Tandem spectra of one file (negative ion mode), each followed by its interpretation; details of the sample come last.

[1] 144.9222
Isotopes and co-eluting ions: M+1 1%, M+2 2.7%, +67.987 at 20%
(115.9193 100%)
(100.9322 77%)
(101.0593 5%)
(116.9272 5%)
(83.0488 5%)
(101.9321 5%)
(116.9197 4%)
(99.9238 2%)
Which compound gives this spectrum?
Likely inorganic or metal-containing ion. Eluted at 18.9 min. Energy setting: 21.5.

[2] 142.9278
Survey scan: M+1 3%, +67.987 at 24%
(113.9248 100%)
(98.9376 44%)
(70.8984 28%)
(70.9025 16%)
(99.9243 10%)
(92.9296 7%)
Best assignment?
Likely inorganic or metal-containing ion. Eluted at 18.9 min. Energy setting: 21.5.

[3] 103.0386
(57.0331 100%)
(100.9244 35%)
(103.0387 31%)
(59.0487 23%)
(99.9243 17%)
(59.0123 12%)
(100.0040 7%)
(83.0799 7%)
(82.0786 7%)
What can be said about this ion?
Losses from the precursor: CH2O2 to 57.0331. The spectrum may be mixed. Eluted at 18.9 min. Energy setting: 21.5.

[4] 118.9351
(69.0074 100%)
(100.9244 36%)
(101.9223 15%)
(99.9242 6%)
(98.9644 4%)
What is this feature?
Likely inorganic or metal-containing ion. A better scan would help confirm this. The spectrum may be mixed. Eluted at 18.9 min. Energy setting: 21.5.

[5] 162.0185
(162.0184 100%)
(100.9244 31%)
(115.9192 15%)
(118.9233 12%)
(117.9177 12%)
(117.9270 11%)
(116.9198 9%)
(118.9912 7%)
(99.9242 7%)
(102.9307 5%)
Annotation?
Likely inorganic or metal-containing ion. The spectrum may be mixed. Eluted at 18.9 min. Energy setting: 21.5.

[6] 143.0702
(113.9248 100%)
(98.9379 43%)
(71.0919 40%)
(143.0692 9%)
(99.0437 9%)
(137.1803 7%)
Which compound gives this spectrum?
Likely inorganic or metal-containing ion. A better scan would help confirm this. The spectrum may be mixed. Eluted at 18.9 min. Energy setting: 21.5.

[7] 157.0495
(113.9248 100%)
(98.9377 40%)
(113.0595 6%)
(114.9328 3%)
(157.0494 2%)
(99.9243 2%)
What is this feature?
Likely inorganic or metal-containing ion. The spectrum may be mixed. Eluted at 18.9 min. Energy setting: 21.5.

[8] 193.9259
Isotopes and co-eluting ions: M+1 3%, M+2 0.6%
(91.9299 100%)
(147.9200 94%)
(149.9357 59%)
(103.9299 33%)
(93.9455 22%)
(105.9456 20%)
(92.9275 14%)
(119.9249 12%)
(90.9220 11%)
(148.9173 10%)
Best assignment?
Likely inorganic or metal-containing ion. Eluted at 18.9 min. Energy setting: 21.5.

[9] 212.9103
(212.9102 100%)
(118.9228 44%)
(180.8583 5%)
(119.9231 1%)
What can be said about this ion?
Likely inorganic or metal-containing ion. Eluted at 18.9 min. Energy setting: 21.5.

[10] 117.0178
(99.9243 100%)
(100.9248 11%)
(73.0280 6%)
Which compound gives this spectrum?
Likely inorganic or metal-containing ion. A better scan would help confirm this. The spectrum may be mixed. Eluted at 18.9 min. Energy setting: 21.5.

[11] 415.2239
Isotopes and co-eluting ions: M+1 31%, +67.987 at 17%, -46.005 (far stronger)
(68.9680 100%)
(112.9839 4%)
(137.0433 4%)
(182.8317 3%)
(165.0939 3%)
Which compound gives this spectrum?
Ion formula probably C23H31N2O5-. Much of the strong signal is not assigned to this ion. Eluted at 18.9 min. Energy setting: 21.5.

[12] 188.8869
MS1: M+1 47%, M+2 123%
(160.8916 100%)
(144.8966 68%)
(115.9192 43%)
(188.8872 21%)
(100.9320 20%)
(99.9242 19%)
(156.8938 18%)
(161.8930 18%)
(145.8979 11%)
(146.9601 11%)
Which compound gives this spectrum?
Likely inorganic or metal-containing ion. Eluted at 18.9 min. Energy setting: 21.5.

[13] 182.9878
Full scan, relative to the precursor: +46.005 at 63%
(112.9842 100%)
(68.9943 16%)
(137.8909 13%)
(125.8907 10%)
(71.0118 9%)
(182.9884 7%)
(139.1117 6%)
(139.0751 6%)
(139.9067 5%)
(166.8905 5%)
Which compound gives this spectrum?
Likely inorganic or metal-containing ion. Eluted at 18.9 min. Energy setting: 21.5.

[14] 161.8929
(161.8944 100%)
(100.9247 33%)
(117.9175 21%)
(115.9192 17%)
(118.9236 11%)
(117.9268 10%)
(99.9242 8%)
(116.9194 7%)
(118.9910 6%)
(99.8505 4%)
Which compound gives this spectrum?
Likely inorganic or metal-containing ion. The spectrum may be mixed. Eluted at 18.9 min. Energy setting: 21.5.

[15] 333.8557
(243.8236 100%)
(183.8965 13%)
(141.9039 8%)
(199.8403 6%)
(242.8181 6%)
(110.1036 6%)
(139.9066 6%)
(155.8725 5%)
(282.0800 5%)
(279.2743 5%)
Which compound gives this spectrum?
Likely inorganic or metal-containing ion. Eluted at 19.0 min. Energy setting: 21.5.

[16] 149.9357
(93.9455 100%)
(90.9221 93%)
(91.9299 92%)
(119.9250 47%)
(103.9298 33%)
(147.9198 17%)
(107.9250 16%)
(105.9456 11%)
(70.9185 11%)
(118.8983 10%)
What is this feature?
Likely inorganic or metal-containing ion. Eluted at 19.0 min. Energy setting: 21.5.

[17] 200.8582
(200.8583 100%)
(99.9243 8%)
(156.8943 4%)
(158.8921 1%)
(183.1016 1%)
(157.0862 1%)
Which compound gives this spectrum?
Likely inorganic or metal-containing ion. Eluted at 19.0 min. Energy setting: 21.5.

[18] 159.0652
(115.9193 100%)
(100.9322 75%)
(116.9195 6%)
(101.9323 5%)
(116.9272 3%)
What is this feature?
Likely inorganic or metal-containing ion. The spectrum may be mixed. Eluted at 19.0 min. Energy setting: 21.5.

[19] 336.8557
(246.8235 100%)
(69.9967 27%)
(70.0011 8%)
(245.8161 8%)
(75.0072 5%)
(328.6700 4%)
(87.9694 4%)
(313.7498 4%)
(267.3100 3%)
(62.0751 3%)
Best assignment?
Likely inorganic or metal-containing ion. Eluted at 19.0 min. Energy setting: 21.5.

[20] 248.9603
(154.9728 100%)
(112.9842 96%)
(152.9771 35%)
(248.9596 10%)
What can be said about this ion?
Likely inorganic or metal-containing ion. Eluted at 19.0 min. Energy setting: 21.5.

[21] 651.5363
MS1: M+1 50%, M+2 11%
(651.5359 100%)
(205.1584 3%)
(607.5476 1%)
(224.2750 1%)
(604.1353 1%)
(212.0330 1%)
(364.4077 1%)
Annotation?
Ion formula probably C43H71O4-. A better scan would help confirm this. Eluted at 19.0 min. Energy setting: 21.5.

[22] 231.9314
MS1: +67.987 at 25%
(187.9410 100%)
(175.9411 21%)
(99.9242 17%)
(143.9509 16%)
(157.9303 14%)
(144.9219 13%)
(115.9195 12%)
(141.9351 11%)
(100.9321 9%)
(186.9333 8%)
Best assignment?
Likely inorganic or metal-containing ion. Eluted at 19.0 min. Energy setting: 21.5.

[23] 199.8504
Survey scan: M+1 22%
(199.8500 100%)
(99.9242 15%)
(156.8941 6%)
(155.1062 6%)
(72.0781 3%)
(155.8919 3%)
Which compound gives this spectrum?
Likely inorganic or metal-containing ion. Eluted at 19.0 min. Energy setting: 21.5.

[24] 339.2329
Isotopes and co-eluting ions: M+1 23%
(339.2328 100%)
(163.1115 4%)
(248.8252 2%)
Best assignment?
[M-H]- of C23H32O2, probably 2,2`-Methylenebis(6-tert-butyl-p-cresol), Cc1cc(Cc2cc(C)cc(C(C)(C)C)c2O)c(O)c(C(C)(C)C)c1. Eluted at 19.0 min. Energy setting: 21.5.

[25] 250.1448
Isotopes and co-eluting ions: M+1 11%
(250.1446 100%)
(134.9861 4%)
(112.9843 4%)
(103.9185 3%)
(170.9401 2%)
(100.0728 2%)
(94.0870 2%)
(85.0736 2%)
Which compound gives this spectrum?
Likely inorganic or metal-containing ion. A better scan would help confirm this. Eluted at 19.0 min. Energy setting: 21.5.

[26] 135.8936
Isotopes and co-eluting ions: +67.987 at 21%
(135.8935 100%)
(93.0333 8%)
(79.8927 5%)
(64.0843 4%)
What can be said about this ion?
Likely inorganic or metal-containing ion. A better scan would help confirm this. Eluted at 19.0 min. Energy setting: 21.5.

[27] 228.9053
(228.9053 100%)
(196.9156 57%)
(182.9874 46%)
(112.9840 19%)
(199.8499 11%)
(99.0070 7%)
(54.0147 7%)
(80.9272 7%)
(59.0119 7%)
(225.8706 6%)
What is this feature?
Likely inorganic or metal-containing ion. Eluted at 19.0 min. Energy setting: 21.5.

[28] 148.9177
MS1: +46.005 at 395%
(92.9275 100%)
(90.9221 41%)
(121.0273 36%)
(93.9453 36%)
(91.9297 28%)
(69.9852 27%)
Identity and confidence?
Likely inorganic or metal-containing ion. A better scan would help confirm this. Eluted at 19.1 min. Energy setting: 21.5.

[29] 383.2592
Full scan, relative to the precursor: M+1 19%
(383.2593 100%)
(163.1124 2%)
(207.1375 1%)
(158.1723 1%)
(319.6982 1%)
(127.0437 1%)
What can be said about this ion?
Ion formula probably C25H35O3-. A better scan would help confirm this. Eluted at 19.1 min. Energy setting: 21.5.

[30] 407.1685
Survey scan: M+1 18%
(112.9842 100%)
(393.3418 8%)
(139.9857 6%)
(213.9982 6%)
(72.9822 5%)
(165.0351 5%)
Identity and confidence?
Ion formula C19H26F3O6-; adduct and structure open. Another ion of the same compound would help confirm this. Eluted at 19.1 min. Energy setting: 21.5.

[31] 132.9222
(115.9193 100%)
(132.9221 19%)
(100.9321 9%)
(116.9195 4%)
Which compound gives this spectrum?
Likely inorganic or metal-containing ion. A better scan would help confirm this. Eluted at 19.1 min. Energy setting: 21.5.

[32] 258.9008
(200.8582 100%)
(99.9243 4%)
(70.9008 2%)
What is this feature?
Likely inorganic or metal-containing ion. A better scan would help confirm this. Eluted at 19.1 min. Energy setting: 21.5.

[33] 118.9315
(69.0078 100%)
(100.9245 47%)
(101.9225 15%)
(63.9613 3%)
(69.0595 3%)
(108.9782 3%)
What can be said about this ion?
Likely inorganic or metal-containing ion. A better scan would help confirm this. The spectrum may be mixed. Eluted at 19.1 min. Energy setting: 21.5.

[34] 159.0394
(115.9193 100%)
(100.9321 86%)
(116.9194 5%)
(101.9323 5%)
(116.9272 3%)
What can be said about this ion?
Likely inorganic or metal-containing ion. The spectrum may be mixed. Eluted at 19.1 min. Energy setting: 21.5.

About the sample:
Species: Solanum lycopersicum
Instrument: Thermo Q Exactive Plus Orbitrap
Material: roots
Extract: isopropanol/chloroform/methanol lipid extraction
Strain: Moneymaker
Method: C30 reversed phase, negative mode
Treatment: hypoxia (48 h waterlogging)
Project: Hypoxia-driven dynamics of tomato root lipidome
